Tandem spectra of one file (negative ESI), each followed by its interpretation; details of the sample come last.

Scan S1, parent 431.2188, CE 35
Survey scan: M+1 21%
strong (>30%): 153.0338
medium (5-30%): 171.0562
Tentatively the lipid LPA 18:3 (C21H37O7P, [M-H]-). This scan alone may not settle the call. Estimated probability 0.66. Retention time: 48.1 min.

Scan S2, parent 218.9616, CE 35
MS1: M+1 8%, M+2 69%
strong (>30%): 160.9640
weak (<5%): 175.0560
Best ion formula, uncertain: C8H5Cl2O3-. Much of the strong signal is not assigned to this ion. Retention time: 48.2 min.

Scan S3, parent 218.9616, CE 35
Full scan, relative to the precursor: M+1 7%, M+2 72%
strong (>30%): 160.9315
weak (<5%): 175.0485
Composition C8H5Cl2O3-; not identified further. This scan alone may not settle the call. Much of the strong signal is not assigned to this ion. Retention time: 48.1 min.

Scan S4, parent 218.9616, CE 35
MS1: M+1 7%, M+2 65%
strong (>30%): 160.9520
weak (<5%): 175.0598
Composition C8H5Cl2O3-; not identified further. This scan alone may not settle the call. Much of the strong signal is not assigned to this ion. Retention time: 48.2 min.

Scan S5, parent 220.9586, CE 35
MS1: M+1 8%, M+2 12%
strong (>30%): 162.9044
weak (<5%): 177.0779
Composition C8H5Cl2O3-; not identified further. What was isolated is the M+2 isotope of that ion. Retention time: 48.1 min.

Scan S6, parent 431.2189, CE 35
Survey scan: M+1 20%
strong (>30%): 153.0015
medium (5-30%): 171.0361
Best ion formula, uncertain: C21H36O7P-. This scan alone may not settle the call. Much of the strong signal is not assigned to this ion. Retention time: 48.2 min.

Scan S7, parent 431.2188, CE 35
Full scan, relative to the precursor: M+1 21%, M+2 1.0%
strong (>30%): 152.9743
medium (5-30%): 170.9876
Tentatively the lipid LPA 18:3 (C21H37O7P, [M-H]-). This scan alone may not settle the call. Estimated probability 0.66. Retention time: 48.1 min.

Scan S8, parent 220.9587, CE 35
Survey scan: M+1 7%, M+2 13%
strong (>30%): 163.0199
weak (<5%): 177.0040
Best ion formula, uncertain: C8H5Cl2O3-. What was isolated is the M+2 isotope of that ion. Retention time: 48.2 min.

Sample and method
Listed for the study as a whole: Jatropha curcas, blank sample
Mass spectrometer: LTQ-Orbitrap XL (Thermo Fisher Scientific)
This injection: isolate: KDRI2022_SE15_JC0002; dev stage: stage 2; tissue: fruit
Title: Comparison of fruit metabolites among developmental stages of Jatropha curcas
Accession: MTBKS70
